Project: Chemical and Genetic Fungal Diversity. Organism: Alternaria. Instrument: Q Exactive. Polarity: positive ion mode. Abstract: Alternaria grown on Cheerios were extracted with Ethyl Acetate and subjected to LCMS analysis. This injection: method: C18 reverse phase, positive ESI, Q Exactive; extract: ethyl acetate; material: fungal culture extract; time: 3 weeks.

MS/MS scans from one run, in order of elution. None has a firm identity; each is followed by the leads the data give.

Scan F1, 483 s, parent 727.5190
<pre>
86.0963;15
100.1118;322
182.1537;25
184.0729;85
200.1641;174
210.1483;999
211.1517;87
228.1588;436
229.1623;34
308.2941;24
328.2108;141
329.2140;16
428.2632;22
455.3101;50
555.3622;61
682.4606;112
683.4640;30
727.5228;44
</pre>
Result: Ion formula probably C38H71N4O9+.
Peaks:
100.1118 C6H14N+
200.1641 C11H22NO2+
210.1483 C12H20NO2+
228.1588 C12H22NO3+
328.2108 C17H30NO5+
455.3101 C24H43N2O6+
555.3622 C29H51N2O8+
682.4606 C36H64N3O9+ loss of C2H7N
727.5228 precursor

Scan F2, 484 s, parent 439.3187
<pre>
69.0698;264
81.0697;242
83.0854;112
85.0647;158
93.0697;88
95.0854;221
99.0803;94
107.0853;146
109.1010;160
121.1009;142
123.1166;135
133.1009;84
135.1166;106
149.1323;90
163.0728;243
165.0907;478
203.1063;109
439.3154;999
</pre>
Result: By mass alone: 165.0907 C10H13O2+, 149.1323 C11H17+, 135.1166 C10H15+, 133.1009 C10H13+, 123.1166 C9H15+, 109.1010 C8H13+, 107.0853 C8H11+, 99.0803 C6H11O+, 95.0854 C7H11+, 93.0697 C7H9+, 85.0647 C5H9O+, 83.0854 C6H11+, 81.0697 C6H9+, 69.0698 C5H9+.

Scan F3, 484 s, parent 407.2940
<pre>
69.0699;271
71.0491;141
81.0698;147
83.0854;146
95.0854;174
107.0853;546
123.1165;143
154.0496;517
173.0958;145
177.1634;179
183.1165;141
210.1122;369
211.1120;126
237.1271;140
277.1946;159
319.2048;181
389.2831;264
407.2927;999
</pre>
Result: Ion formula C28H39O2+; adduct and structure open. Likely class: Steroids and steroid derivatives. This scan alone may not settle the call.
Peaks:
69.0699 C5H9+
71.0491 C4H7O+
81.0698 C6H9+
83.0854 C6H11+
95.0854 C7H11+
107.0853 C8H11+
123.1165 C9H15+
173.0958 C12H13O+
177.1634 C13H21+
183.1165 C14H15+
211.1120 C15H15O+
237.1271 C17H17O+
277.1946 C21H25+
319.2048 C23H27O+ loss of C5H12O
389.2831 C28H37O+ loss of H2O
407.2927 precursor

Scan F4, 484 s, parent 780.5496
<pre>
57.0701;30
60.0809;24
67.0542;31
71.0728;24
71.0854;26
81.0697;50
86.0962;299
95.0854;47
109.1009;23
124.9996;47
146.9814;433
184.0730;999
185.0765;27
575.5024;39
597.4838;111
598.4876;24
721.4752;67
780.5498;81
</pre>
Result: Tentatively the lipid PC 36:5 (C44H78NO8P, [M+H]+).
Peaks:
81.0697 C6H9+
86.0962 C5H12N+
95.0854 C7H11+
124.9996 C2H6O4P+
184.0730 C5H15NO4P+
597.4838 C32H70O7P+
780.5498 precursor

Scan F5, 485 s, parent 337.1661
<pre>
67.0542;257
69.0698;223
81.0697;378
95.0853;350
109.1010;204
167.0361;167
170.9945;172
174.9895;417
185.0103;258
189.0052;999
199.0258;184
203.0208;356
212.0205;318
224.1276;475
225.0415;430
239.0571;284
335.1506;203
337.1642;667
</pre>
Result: Reads as metal adduct ion.

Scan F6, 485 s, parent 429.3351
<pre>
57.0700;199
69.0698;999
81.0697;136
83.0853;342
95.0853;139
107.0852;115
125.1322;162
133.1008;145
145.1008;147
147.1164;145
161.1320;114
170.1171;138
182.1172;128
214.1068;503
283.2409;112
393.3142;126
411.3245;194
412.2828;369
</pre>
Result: C28H45O3+; most likely C28H44O3 as [M+H]+. No structure assigned.
Peaks:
57.0700 C4H9+
69.0698 C5H9+
81.0697 C6H9+
83.0853 C6H11+
95.0853 C7H11+
107.0852 C8H11+
125.1322 C9H17+
133.1008 C10H13+
145.1008 C11H13+
147.1164 C11H15+
161.1320 C12H17+
283.2409 C21H31+
393.3142 C28H41O+ loss of 2 H2O
411.3245 C28H43O2+ loss of H2O
Chance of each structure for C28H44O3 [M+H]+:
Ergosterol peroxide, CC(C)C(C)C=CC(C)C1CCC2C1(C)CCC1C23C=CC2(CC(O)CCC12C)OO3 16%
3beta,5alpha-dihydroxyergosta-7,22-dien-6-one, CC(C)C(C)C=CC(C)C1CCC2C3=CC(=O)C4(O)CC(O)CCC4(C)C3CCC21C 6%
none of these 78%

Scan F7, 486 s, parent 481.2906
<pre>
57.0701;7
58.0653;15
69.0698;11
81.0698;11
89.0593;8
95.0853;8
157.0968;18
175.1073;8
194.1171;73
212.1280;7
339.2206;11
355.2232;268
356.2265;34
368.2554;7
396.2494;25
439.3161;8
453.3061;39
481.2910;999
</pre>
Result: C28H42NaO5+; most likely C28H42O5 as [M+Na]+. No structure assigned. Likely class: Prenol lipids.
Peaks:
355.2232 C21H32NaO3+
481.2910 precursor
Chance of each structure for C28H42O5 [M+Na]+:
Chaxine B, CC(C)C(C)C=CC(C)C1CCC2C(=CC(=O)OC3(C)CCC(O)CC3=O)C(=O)CCC21C 30%
CC(C)C(C)C=CC(C)C1CCC2C(=CC(=O)OC3CCC(C)(O)C(=O)C3)C(=O)CCC21C 5%
none of these 65%

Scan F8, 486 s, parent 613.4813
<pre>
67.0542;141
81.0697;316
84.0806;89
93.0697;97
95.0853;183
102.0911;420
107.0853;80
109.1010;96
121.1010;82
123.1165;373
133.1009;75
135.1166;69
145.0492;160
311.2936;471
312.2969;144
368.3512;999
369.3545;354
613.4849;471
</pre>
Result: Ion formula probably C39H65O5+. This scan alone may not settle the call.

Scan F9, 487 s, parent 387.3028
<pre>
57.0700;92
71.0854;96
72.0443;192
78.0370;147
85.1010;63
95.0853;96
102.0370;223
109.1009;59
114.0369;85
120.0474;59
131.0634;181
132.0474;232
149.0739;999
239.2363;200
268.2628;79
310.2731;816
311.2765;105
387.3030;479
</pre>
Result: C21H43N2O2S+; most likely C21H42N2O2S as [M+H]+. No structure assigned.
Peaks:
57.0700 C4H9+
71.0854 C5H11+
72.0443 C3H6NO+
78.0370 C2H8NS+
85.1010 C6H13+
95.0853 C7H11+
102.0370 C4H8NS+
109.1009 C8H13+
114.0369 C5H8NS+
120.0474 C4H10NOS+
131.0634 C5H11N2S+
132.0474 C5H10NOS+
149.0739 C5H13N2OS+
239.2363 C16H31O+
268.2628 C17H34NO+
310.2731 C19H36NO2+ loss of C2H7NS
387.3030 precursor
Chance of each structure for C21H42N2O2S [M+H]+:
CCCCCCCCCCCCCCCC(=O)NCCC(=O)NCCS (in silico) 14%
none of these 86%

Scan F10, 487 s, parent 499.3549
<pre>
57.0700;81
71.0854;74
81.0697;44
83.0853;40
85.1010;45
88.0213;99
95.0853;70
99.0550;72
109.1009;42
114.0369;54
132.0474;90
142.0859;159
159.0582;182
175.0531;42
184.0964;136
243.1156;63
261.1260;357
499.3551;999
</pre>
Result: Ion formula probably C27H51N2O4S+.
Peaks:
57.0700 C4H9+
71.0854 C5H11+
81.0697 C6H9+
83.0853 C6H11+
85.1010 C6H13+
88.0213 C3H6NS+
95.0853 C7H11+
99.0550 C4H7N2O+
109.1009 C8H13+
114.0369 C5H8NS+
132.0474 C5H10NOS+
142.0859 C7H12NO2+
159.0582 C6H11N2OS+
184.0964 C9H14NO3+
499.3551 precursor

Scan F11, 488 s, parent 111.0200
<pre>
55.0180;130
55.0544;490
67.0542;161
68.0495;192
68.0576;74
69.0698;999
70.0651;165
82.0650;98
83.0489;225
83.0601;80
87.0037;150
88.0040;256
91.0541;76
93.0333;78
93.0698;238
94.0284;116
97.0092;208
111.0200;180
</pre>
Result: By mass alone: 55.0180 C3H3O+.

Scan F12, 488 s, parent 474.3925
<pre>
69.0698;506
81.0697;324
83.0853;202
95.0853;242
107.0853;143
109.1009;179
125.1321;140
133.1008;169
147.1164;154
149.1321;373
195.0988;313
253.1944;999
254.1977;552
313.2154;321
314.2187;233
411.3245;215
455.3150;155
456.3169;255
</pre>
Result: Ion formula probably C30H52NO3+.
Peaks:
69.0698 C5H9+
81.0697 C6H9+
83.0853 C6H11+
95.0853 C7H11+
107.0853 C8H11+
109.1009 C8H13+
125.1321 C9H17+
133.1008 C10H13+
147.1164 C11H15+
149.1321 C11H17+
253.1944 C19H25+
411.3245 C28H43O2+ loss of C2H9NO

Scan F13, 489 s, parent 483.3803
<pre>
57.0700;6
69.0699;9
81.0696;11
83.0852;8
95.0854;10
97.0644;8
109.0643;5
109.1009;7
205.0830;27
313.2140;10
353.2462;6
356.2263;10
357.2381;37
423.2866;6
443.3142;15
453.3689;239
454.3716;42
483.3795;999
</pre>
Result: Ion formula probably C30H52NaO3+. This scan alone may not settle the call.
Peaks:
81.0696 C6H9+
95.0854 C7H11+
205.0830 C10H14NaO3+
313.2140 C19H30NaO2+
357.2381 C21H34NaO3+
453.3689 C29H50NaO2+ loss of CH2O
483.3795 precursor

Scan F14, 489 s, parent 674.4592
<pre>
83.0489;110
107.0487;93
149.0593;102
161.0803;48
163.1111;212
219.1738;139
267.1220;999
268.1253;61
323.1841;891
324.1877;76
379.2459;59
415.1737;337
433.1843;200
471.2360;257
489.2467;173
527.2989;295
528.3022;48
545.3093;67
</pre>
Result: [M+NH4]+ of C39H60O8, probably CC(C)(C)c1cc(CCC(=O)OCC(CO)(CO)COC(=O)CCc2cc(C(C)(C)C)c(O)c(C(C)(C)C)c2)cc(C(C)(C)C)c1O.
Peaks:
83.0489 C5H7O+
107.0487 C7H7O+ hydroxybenzyl
149.0593 C9H9O2+
161.0803 C7H13O4+
163.1111 C11H15O+
219.1738 C15H23O+
267.1220 C14H19O5+
323.1841 C18H27O5+
379.2459 C22H35O5+
433.1843 C23H29O8+
489.2467 C27H37O8+
545.3093 C31H45O8+
Chance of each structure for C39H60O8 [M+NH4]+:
CC(C)(C)c1cc(CCC(=O)OCC(CO)(CO)COC(=O)CCc2cc(C(C)(C)C)c(O)c(C(C)(C)C)c2)cc(C(C)(C)C)c1O 77%
none of these 23%

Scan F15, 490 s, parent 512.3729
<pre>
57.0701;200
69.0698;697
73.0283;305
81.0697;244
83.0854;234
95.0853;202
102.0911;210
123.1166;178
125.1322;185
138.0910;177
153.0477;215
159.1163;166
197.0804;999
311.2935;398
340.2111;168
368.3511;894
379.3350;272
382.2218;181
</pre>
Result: Ion formula probably C32H50NO4+. This scan alone may not settle the call.
Peaks:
57.0701 C4H9+
69.0698 C5H9+
73.0283 C3H5O2+
81.0697 C6H9+
83.0854 C6H11+
95.0853 C7H11+
102.0911 C5H12NO+
123.1166 C9H15+
125.1322 C9H17+
138.0910 C8H12NO+
159.1163 C12H15+
197.0804 C10H13O4+
311.2935 C20H39O2+
379.3350 C28H43+
Chance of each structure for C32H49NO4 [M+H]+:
1-(ergostan-3beta-yl)-aspartate, CC(C)C(C)C=CC(C)C1CCC2C3=CC=C4CC(OC(=O)C(N)CC(=O)O)CCC4(C)C3CCC21C 18%
none of these 82%
